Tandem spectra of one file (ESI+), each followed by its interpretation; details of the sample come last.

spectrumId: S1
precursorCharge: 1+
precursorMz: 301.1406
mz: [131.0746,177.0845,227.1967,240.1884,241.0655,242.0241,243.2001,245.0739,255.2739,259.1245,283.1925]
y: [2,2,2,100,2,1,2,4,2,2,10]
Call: The ion is C16H22NaO4+. This ion alone may not settle the call. Much of the strong signal is not assigned to this ion. Retention time: 10.0 min.

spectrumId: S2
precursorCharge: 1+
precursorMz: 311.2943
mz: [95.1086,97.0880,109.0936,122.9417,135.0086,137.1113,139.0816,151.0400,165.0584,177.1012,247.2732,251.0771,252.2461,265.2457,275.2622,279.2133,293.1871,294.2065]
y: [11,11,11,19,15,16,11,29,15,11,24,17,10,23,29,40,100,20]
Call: Ion formula probably C20H39O2+. A better scan would help confirm this. Much of the strong signal is not assigned to this ion. Retention time: 11.2 min.

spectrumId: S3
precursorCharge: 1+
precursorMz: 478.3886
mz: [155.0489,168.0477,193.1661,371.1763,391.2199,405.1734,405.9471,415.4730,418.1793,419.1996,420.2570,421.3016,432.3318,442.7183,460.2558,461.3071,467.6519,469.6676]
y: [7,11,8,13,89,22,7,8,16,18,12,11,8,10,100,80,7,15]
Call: Ion formula probably C29H52NO4+. Much of the strong signal is not assigned to this ion. Retention time: 11.7 min.

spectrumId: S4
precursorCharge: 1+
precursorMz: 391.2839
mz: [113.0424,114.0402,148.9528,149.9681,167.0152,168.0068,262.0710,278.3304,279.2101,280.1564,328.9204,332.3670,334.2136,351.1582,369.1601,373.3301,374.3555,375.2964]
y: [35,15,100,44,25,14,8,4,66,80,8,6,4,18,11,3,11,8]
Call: Ion formula probably C24H39O4+. Much of the strong signal is not assigned to this ion. Retention time: 11.0 min.

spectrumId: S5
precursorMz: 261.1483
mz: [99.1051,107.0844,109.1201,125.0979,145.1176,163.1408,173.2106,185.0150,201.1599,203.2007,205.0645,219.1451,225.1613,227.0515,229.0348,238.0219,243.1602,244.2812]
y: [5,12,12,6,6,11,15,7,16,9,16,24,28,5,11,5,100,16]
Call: Ion formula probably C16H21O3+. A better scan would help confirm this. Much of the strong signal is not assigned to this ion. Retention time: 11.7 min.

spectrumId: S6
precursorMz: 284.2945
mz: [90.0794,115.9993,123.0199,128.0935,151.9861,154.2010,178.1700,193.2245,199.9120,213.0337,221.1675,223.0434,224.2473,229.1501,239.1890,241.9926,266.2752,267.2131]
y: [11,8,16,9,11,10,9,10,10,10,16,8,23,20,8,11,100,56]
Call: Ion formula probably C18H38NO+. Much of the strong signal is not assigned to this ion. Retention time: 10.5 min.

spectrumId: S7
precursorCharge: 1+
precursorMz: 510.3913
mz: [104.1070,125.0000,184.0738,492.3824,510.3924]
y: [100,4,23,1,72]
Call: Likely the lipid LPC O-18:0 (C26H56NO6P, [M+H]+). Estimated probability 0.75. Retention time: 10.0 min.
Peak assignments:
  104.1070 C5H14NO+
  184.0738 C5H15NO4P+
  510.3924 precursor

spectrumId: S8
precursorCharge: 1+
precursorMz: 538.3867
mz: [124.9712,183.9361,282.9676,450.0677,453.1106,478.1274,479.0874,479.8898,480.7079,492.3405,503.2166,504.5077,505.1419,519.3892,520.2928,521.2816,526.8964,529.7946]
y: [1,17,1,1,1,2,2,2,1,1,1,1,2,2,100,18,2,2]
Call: The ion is C27H57NO7P+. A better scan would help confirm this. Much of the strong signal is not assigned to this ion. Retention time: 10.2 min.

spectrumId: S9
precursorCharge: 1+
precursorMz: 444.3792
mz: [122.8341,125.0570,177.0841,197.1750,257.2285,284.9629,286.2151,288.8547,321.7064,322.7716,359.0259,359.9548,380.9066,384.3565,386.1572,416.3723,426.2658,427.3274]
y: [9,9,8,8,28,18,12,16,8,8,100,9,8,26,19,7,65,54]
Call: Reads as siloxane background ion. A better scan would help confirm this. Estimated probability 0.93. Retention time: 10.3 min.

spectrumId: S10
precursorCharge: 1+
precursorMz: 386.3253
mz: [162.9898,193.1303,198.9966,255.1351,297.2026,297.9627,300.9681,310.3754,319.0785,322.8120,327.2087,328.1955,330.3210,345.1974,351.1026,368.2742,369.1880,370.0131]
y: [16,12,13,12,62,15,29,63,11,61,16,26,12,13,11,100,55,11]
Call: Ion formula probably C22H44NO4+. A better scan would help confirm this. Much of the strong signal is not assigned to this ion. Retention time: 10.0 min.

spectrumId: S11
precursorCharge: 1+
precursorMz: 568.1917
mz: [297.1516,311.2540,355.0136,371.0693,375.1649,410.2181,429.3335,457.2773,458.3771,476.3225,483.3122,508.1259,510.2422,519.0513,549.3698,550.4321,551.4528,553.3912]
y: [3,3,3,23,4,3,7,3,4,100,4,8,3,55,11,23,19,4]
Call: Reads as siloxane background ion. A better scan would help confirm this. Estimated probability 0.93. Retention time: 11.2 min.

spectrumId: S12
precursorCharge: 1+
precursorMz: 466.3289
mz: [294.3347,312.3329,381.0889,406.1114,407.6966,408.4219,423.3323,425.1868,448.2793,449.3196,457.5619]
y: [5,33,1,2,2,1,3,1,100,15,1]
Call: The ion is C23H49NO6P+. A better scan would help confirm this. Much of the strong signal is not assigned to this ion. Retention time: 10.4 min.

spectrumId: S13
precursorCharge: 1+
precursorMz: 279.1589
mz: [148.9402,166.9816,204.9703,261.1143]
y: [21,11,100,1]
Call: The ion is C16H23O4+. A better scan would help confirm this. Much of the strong signal is not assigned to this ion. Retention time: 11.6 min.

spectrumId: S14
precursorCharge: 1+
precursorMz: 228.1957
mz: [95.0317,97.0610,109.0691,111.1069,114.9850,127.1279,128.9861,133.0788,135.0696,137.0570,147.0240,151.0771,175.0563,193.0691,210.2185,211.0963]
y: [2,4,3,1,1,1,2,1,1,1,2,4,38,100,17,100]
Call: Ion formula probably C13H26NO2+. A better scan would help confirm this. Much of the strong signal is not assigned to this ion. Retention time: 10.3 min.

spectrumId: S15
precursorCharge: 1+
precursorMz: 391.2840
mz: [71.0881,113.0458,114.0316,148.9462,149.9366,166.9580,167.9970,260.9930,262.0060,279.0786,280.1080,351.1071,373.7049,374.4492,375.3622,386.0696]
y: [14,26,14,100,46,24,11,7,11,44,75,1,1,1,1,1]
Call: Ion formula probably C24H39O4+. A better scan would help confirm this. Much of the strong signal is not assigned to this ion. Retention time: 11.6 min.

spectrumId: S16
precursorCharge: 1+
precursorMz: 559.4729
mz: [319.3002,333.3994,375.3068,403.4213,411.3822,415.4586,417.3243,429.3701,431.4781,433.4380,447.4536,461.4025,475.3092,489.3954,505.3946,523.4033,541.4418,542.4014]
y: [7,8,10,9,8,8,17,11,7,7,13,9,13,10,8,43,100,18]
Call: Ion formula probably C36H63O4+. A better scan would help confirm this. Much of the strong signal is not assigned to this ion. Retention time: 11.7 min.

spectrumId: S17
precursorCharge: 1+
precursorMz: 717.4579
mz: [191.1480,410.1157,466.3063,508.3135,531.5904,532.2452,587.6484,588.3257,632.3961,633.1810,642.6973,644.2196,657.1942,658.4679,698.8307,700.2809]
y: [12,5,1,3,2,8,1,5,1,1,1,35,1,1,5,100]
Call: Ion formula probably C42H61N4O6+. A better scan would help confirm this. Much of the strong signal is not assigned to this ion. Retention time: 10.6 min.

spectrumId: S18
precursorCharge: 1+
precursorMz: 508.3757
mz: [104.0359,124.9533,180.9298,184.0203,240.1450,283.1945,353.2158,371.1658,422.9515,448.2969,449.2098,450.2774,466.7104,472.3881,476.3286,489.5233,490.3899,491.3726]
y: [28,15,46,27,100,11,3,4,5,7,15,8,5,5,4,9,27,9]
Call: Ion formula probably C26H55NO6P+. Retention time: 9.9 min.

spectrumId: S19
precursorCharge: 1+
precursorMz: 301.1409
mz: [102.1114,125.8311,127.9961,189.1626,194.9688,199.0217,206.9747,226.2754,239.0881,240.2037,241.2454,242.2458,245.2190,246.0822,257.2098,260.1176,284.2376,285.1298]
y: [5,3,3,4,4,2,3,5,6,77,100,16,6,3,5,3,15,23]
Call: Ion formula probably C16H22NaO4+. A better scan would help confirm this. Much of the strong signal is not assigned to this ion. Retention time: 11.1 min.

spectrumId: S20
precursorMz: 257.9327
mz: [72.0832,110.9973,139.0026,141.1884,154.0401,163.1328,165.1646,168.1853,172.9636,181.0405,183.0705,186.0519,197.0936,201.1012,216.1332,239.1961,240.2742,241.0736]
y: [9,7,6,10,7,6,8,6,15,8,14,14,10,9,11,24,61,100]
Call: Formula: undetermined. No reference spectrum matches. Retention time: 10.0 min.

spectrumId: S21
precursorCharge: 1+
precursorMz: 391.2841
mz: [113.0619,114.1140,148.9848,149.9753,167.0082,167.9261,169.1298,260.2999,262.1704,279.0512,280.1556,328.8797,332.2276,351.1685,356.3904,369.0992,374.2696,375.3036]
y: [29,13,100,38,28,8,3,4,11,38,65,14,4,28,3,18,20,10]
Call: Ion formula probably C24H39O4+. Much of the strong signal is not assigned to this ion. Retention time: 10.6 min.

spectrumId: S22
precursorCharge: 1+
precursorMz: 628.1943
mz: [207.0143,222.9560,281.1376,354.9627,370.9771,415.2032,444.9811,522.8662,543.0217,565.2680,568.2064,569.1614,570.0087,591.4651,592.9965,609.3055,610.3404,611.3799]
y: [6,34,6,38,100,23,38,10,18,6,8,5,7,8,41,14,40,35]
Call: Reads as siloxane background ion. A better scan would help confirm this. Estimated probability 0.93. Retention time: 10.2 min.

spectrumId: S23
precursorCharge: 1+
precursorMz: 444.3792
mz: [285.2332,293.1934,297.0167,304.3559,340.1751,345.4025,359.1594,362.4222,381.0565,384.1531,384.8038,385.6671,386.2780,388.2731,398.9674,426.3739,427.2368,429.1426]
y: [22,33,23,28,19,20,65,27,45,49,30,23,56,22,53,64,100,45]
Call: Reads as siloxane background ion. A better scan would help confirm this. Estimated probability 0.93. Retention time: 9.9 min.

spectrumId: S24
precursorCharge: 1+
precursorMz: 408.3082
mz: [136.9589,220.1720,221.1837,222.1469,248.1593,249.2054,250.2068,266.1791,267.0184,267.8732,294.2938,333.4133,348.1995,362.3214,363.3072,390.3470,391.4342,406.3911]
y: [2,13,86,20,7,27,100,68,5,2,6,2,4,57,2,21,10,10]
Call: Ion formula probably C22H43NNaO4+. This ion alone may not settle the call. Much of the strong signal is not assigned to this ion. Retention time: 9.8 min.

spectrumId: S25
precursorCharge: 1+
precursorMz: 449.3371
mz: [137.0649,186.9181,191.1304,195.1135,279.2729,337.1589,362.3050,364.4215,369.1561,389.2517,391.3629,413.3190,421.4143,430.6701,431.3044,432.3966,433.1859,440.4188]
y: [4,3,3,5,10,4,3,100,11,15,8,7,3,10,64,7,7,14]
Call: Ion formula probably C26H45N2O4+. A better scan would help confirm this. Much of the strong signal is not assigned to this ion. Retention time: 10.8 min.

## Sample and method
Organism: Homo sapiens
Acquired on: LTQ Velos ETD
Clinical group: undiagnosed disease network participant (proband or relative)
Material: blood plasma
Method: LC-MS/MS lipidomics positive mode
Title: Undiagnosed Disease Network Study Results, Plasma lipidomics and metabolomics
